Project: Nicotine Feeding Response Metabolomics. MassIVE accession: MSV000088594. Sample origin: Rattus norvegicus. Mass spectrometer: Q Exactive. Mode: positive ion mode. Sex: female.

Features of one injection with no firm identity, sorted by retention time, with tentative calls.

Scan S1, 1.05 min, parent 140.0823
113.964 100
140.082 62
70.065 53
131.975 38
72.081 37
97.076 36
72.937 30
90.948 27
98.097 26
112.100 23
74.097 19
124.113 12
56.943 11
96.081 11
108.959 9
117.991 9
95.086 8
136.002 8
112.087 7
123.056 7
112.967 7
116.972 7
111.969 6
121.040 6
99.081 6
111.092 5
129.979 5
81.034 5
Losses from the precursor: HNCO to 97.076. Low-mass fragments fit 123.056 C6H7N2O+, 112.087 C5H10N3+, 99.081 C6H11O+, 97.076 C5H9N2+, 96.081 C6H10N+, 95.086 C7H11+, 74.097 C4H12N+, 72.081 C4H10N+, 70.065 C4H8N+. Often a marker: 70.065 (proline immonium); isomers are possible.

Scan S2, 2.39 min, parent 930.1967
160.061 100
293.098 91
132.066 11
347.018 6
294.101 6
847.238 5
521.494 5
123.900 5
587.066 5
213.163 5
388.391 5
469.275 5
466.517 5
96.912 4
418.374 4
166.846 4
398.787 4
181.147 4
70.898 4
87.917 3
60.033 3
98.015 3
Low-mass fragments fit 160.061 C6H10NO4+, 132.066 C5H10NO3+.

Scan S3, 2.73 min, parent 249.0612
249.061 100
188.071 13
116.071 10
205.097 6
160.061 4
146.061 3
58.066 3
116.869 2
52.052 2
Low-mass fragments fit 58.066 C3H8N+.

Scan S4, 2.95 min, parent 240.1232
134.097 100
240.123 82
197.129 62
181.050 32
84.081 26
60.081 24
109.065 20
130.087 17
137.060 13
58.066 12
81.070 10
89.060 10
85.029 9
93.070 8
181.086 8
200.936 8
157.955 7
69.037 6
Tentative composition C12H18NO4+.
Peak assignments: 240.123 C12H18NO4+ precursor; 181.086 C10H13O3+; 181.050 C9H9O4+; 137.060 C8H9O2+; 134.097 C9H12N+; 130.087 C6H12NO2+; 109.065 C7H9O+; 93.070 C7H9+; 89.060 C4H9O2+; 85.029 C4H5O2+; 84.081 C5H10N+; 81.070 C6H9+; 60.081 C3H10N+; 58.066 C3H8N+

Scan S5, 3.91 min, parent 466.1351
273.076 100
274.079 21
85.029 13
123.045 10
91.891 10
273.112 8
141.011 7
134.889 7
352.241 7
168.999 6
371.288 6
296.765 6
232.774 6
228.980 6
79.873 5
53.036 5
Likely formula C21H20O11 ([M+NH4]+, ion C21H24NO11+).
Peak assignments: 273.112 C16H17O4+; 273.076 C15H13O5+; 168.999 C3H5O8+; 123.045 C7H7O2+; 85.029 C4H5O2+
Structure candidates for C21H20O11 [M+NH4]+, most likely first: O=C1CC(c2ccc(O)cc2)Oc2cc(OC3OC(C(=O)O)C(O)C(O)C3O)cc(O)c21 13%; Dihydrobaicalin, O=C1CC(c2ccccc2)Oc2cc(OC3OC(C(=O)O)C(O)C(O)C3O)c(O)c(O)c21 6%; O=C(O)C1OC(Oc2ccc(C3C=Cc4c(O)cc(O)cc4O3)cc2O)C(O)C(O)C1O 3%; Naringenin 4'-O-glucuronide, O=C1CC(c2ccc(OC3OC(C(=O)O)C(O)C(O)C3O)cc2)Oc2cc(O)cc(O)c21 3%; something else 75%

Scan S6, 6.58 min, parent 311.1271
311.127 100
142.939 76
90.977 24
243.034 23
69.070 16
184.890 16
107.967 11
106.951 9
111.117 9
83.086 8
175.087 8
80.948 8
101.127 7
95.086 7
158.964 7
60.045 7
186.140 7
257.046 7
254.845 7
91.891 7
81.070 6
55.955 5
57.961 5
Low-mass fragments fit 111.117 C8H15+, 95.086 C7H11+, 83.086 C6H11+, 81.070 C6H9+, 69.070 C5H9+, 60.045 C2H6NO+.

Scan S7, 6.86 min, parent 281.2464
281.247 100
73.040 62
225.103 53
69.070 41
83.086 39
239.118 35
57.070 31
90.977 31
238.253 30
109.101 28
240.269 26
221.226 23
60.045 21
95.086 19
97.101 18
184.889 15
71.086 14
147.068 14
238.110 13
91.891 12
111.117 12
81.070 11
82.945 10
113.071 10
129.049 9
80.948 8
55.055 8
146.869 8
Tentative composition C18H33O2+.

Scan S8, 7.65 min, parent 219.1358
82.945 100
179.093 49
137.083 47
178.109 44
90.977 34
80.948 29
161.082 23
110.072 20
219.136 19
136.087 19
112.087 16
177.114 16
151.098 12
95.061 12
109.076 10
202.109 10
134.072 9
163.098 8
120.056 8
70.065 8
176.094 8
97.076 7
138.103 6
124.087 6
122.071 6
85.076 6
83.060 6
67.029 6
Ion formula C10H15N6+; adduct and structure open. A better scan would help confirm this.

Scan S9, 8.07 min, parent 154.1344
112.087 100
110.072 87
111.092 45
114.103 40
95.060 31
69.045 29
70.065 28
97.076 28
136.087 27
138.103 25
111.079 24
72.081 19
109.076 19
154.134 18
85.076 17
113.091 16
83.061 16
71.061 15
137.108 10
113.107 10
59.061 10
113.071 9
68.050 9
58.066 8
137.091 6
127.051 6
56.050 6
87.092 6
Likely formula C8H15N3 ([M+H]+, ion C8H16N3+).
Peak assignments: 154.134 C8H16N3+ precursor; 138.103 C7H12N3+; 137.108 C8H13N2+; 114.103 C5H12N3+; 113.107 C6H13N2+; 112.087 C5H10N3+; 111.092 C6H11N2+; 110.072 C5H8N3+; 109.076 C6H9N2+; 97.076 C5H9N2+; 95.060 C5H7N2+; 87.092 C4H11N2+; 85.076 C4H9N2+; 83.061 C4H7N2+; 72.081 C4H10N+; 71.061 C3H7N2+; 70.065 C4H8N+; 69.045 C3H5N2+; 68.050 C4H6N+; 59.061 C2H7N2+; 58.066 C3H8N+; 56.050 C3H6N+

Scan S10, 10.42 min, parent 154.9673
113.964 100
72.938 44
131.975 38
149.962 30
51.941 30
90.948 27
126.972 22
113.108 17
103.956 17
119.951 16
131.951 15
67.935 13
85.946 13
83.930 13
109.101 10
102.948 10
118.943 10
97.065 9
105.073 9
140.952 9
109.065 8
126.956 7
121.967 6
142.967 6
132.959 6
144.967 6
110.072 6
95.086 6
Likely inorganic or metal-containing ion.

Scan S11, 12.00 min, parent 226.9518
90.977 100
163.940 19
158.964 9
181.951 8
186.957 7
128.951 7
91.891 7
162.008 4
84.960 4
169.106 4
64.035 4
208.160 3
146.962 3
Likely inorganic or metal-containing ion.
